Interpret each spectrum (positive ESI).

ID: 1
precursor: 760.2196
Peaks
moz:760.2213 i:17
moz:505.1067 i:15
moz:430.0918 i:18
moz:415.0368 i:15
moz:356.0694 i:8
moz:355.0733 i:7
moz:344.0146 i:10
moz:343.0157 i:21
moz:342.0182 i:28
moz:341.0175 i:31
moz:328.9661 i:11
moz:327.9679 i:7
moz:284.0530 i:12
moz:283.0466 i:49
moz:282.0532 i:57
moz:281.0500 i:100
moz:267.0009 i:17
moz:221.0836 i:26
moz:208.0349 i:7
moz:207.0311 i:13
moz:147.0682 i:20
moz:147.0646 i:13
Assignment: Reads as siloxane background ion. Estimated probability 0.95. Retention time: 13.3 min. Energy setting: 15.

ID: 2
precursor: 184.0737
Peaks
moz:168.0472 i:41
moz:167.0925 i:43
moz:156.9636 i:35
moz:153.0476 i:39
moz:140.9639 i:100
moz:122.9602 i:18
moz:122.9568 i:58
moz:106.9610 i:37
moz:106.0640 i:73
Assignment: Best ion formula, uncertain: C5H15NO4P+. A better scan would help confirm this. Some main peaks are unassigned, so the spectrum may be mixed. Retention time: 13.4 min. Energy setting: 15.

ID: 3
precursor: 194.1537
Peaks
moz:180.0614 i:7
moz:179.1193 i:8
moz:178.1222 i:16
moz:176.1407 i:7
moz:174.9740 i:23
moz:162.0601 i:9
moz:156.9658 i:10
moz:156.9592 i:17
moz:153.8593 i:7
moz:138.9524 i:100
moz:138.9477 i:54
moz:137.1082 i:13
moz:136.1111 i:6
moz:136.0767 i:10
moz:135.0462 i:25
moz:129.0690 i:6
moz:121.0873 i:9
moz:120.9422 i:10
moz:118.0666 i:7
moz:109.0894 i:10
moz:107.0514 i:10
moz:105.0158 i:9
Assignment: Best ion formula, uncertain: C12H20NO+. Some main peaks are unassigned, so the spectrum may be mixed. Retention time: 13.5 min. Energy setting: 15.

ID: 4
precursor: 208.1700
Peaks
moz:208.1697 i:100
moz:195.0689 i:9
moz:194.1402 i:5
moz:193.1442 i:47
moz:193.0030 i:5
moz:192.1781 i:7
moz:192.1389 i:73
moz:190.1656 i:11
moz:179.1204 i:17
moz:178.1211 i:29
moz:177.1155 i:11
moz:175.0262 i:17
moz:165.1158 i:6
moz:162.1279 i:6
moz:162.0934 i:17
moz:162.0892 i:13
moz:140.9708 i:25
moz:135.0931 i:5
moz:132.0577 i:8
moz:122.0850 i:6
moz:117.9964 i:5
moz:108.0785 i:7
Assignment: Best ion formula, uncertain: C13H22NO+. A better scan would help confirm this. Retention time: 13.6 min. Energy setting: 15.

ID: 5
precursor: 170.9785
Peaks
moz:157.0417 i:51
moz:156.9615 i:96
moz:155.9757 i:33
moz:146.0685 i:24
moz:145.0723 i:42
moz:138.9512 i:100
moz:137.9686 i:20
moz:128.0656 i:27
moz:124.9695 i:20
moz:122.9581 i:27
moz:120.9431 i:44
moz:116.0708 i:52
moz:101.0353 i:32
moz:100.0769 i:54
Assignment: Reads as inorganic or metal-containing ion. A better scan would help confirm this. Estimated probability 0.78. The spectrum may be mixed. Retention time: 13.7 min. Energy setting: 15.

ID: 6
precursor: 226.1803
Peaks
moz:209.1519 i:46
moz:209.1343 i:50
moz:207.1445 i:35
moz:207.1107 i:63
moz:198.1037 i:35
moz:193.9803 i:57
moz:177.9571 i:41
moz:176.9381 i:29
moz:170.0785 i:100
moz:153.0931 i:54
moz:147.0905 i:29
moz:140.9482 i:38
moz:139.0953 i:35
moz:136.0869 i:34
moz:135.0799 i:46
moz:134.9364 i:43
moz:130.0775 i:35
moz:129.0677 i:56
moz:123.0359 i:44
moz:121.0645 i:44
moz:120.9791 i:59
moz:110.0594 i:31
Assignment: Best ion formula, uncertain: C13H24NO2+. A better scan would help confirm this. Some main peaks are unassigned, so the spectrum may be mixed. Retention time: 13.7 min. Energy setting: 15.

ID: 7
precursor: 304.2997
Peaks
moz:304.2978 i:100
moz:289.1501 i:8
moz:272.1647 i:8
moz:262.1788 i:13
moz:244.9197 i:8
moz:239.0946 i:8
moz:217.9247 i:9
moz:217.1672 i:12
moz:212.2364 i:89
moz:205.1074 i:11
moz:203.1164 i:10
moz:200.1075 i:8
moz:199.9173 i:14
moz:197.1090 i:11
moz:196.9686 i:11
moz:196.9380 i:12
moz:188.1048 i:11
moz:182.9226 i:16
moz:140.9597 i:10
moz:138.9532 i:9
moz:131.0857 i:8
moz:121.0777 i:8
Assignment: [M]+ of C21H38N; a weak lead is Benzododecinium, CCCCCCCCCCCC[N+](C)(C)Cc1ccccc1 or something close to it. Retention time: 13.8 min. Energy setting: 15.

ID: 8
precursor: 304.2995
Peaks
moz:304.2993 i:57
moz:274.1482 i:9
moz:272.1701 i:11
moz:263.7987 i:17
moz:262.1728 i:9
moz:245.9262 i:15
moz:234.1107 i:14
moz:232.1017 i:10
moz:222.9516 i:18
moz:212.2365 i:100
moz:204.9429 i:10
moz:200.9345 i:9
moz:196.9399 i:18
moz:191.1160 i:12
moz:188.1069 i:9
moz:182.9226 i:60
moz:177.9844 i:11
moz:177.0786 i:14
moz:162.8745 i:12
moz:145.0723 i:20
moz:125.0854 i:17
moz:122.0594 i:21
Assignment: [M]+ of C21H38N; a weak lead is Benzododecinium, CCCCCCCCCCCC[N+](C)(C)Cc1ccccc1 or something close to it. Some main peaks are unassigned, so the spectrum may be mixed. Retention time: 14.0 min. Energy setting: 15.

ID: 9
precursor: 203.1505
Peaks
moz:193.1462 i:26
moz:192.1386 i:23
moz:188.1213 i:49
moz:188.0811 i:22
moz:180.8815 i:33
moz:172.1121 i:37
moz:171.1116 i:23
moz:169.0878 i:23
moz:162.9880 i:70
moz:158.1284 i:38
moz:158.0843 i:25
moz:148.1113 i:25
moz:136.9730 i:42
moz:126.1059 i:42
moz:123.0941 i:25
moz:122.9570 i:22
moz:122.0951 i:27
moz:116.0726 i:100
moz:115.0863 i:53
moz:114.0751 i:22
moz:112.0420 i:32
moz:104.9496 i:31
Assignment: Best ion formula, uncertain: C8H19N4O2+. The call may need more than this one scan. Some main peaks are unassigned, so the spectrum may be mixed. Retention time: 14.1 min. Energy setting: 15.

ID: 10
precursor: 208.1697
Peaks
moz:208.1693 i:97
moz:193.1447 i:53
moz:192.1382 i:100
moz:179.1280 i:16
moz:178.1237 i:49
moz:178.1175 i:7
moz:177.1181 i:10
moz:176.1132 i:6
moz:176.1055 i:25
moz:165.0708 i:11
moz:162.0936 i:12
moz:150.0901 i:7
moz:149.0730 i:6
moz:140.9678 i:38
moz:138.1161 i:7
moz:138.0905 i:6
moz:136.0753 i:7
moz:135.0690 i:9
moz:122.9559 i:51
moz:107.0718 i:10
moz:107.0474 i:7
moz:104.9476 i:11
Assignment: C13H22NO+; most likely C13H21NO as [M+H]+. No structure assigned. Retention time: 14.1 min. Energy setting: 15.

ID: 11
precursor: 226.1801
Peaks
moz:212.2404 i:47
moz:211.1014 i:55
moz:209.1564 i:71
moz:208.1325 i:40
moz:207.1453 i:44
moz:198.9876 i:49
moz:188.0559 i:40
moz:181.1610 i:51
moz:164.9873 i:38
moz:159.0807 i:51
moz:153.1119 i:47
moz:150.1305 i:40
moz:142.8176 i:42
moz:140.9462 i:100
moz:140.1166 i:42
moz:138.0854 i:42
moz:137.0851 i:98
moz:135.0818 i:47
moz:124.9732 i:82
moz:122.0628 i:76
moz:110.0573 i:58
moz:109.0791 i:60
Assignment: Best ion formula, uncertain: C13H24NO2+. Some main peaks are unassigned, so the spectrum may be mixed. Retention time: 14.3 min. Energy setting: 15.

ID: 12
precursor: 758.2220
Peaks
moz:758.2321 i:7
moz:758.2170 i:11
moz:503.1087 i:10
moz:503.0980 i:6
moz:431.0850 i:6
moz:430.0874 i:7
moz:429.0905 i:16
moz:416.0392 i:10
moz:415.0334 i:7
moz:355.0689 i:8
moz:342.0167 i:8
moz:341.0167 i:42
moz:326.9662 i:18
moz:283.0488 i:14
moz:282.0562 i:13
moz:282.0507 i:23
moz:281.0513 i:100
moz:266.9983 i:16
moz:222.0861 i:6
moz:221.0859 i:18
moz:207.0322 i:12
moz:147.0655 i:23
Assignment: Reads as siloxane background ion. Estimated probability 0.95. Retention time: 14.3 min. Energy setting: 15.

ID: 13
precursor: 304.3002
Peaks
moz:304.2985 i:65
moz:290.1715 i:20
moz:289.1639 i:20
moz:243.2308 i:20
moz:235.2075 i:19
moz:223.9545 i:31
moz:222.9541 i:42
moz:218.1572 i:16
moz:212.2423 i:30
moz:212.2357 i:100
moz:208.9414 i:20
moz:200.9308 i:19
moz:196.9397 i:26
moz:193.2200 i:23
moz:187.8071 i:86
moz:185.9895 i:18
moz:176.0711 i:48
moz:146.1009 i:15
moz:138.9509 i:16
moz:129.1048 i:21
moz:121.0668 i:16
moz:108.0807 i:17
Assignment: Best ion formula, uncertain: C21H38N+. A better scan would help confirm this. Some main peaks are unassigned, so the spectrum may be mixed. Retention time: 14.3 min. Energy setting: 15.

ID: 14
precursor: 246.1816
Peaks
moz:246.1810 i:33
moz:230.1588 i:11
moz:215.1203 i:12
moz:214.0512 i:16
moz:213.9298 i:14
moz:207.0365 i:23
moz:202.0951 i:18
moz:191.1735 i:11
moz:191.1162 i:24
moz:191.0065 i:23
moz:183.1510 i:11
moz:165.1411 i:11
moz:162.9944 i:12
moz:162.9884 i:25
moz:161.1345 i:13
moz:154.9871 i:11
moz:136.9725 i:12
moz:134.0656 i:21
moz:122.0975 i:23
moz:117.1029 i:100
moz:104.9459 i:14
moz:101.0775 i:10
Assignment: Small ions: 117.1029 C5H13N2O+. No confident formula. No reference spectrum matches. Retention time: 14.3 min. Energy setting: 15.

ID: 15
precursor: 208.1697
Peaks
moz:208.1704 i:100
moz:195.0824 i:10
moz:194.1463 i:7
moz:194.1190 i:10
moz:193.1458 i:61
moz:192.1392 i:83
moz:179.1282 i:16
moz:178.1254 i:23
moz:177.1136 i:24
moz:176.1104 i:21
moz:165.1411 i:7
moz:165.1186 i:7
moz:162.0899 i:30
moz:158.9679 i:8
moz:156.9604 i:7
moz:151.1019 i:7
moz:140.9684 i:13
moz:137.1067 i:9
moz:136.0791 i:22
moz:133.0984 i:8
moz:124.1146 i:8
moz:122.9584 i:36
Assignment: Best ion formula, uncertain: C13H22NO+. Retention time: 14.4 min. Energy setting: 15.

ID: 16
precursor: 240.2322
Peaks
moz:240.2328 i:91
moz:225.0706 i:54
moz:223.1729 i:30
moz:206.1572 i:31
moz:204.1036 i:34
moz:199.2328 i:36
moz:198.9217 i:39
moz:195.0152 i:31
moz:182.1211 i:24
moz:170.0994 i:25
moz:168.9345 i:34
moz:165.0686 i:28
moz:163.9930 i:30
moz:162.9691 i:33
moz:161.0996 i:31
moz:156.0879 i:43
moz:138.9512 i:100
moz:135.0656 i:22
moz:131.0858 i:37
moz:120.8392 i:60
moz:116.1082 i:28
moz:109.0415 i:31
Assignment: Small ions: 116.1082 C6H14NO+. No confident formula. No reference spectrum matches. Retention time: 14.4 min. Energy setting: 15.

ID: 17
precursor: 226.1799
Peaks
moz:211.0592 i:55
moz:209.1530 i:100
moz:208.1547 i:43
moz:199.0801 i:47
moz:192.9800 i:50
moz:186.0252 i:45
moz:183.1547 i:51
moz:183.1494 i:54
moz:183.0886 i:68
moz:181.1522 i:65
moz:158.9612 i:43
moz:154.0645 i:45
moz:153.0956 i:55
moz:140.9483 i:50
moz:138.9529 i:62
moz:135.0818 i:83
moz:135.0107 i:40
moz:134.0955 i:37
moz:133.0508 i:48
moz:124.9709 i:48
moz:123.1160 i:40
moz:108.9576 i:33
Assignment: Best ion formula, uncertain: C13H24NO2+. Some main peaks are unassigned, so the spectrum may be mixed. Retention time: 14.5 min. Energy setting: 15.

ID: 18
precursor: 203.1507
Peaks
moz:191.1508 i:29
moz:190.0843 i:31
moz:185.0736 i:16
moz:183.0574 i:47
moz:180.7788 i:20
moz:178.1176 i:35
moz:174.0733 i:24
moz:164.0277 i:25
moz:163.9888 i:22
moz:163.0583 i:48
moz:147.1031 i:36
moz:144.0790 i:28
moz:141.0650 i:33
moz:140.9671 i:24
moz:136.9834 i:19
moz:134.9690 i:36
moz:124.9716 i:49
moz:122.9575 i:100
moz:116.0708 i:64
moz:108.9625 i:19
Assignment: Precursor loses C3H9N to 144.0790. Best ion formula, uncertain: C8H19N4O2+. A better scan would help confirm this. Some main peaks are unassigned, so the spectrum may be mixed. Retention time: 14.6 min. Energy setting: 15.

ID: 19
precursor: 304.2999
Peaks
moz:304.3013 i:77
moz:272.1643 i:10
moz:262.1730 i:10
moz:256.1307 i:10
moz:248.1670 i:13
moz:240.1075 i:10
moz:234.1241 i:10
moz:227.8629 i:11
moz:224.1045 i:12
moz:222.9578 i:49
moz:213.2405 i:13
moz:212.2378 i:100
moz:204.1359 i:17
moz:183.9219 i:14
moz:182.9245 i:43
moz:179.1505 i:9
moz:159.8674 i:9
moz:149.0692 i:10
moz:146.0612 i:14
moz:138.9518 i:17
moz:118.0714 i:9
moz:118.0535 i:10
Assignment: [M]+ of C21H38N; a weak lead is Benzododecinium, CCCCCCCCCCCC[N+](C)(C)Cc1ccccc1 or something close to it. Some main peaks are unassigned, so the spectrum may be mixed. Retention time: 14.6 min. Energy setting: 15.

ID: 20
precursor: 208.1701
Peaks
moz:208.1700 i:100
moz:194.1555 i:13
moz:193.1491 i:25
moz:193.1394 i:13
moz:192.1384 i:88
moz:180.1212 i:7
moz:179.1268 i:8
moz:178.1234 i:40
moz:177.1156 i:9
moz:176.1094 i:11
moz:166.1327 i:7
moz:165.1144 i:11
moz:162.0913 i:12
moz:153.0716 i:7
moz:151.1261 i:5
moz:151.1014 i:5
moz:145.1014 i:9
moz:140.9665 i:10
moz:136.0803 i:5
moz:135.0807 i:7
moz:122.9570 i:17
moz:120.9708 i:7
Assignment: Best ion formula, uncertain: C13H22NO+. A better scan would help confirm this. Estimated probability 0.79. Retention time: 14.7 min. Energy setting: 15.

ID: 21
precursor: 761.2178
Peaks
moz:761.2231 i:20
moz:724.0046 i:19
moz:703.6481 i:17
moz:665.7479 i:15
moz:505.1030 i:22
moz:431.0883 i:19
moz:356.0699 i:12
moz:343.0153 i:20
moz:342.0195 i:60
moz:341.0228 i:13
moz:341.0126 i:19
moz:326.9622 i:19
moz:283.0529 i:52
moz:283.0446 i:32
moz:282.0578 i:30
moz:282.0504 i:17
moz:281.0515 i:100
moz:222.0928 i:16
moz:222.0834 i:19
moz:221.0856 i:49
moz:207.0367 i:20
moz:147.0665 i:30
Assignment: Reads as siloxane background ion. A better scan would help confirm this. Estimated probability 0.93. Retention time: 14.7 min. Energy setting: 15.

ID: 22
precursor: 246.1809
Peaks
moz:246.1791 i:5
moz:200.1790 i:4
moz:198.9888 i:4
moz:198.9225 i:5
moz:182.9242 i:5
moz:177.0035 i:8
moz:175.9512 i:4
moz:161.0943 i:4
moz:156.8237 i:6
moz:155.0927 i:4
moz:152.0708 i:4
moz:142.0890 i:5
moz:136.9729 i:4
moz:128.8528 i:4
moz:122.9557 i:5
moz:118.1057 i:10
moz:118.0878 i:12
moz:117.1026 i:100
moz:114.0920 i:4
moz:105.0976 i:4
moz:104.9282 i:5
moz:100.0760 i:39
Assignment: Small ions: 117.1026 C5H13N2O+. Formula candidates: C11H24N3O3+ 0.11. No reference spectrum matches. Retention time: 14.8 min. Energy setting: 15.

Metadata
Mass spectrometer: Waters SYNAPT G2-S
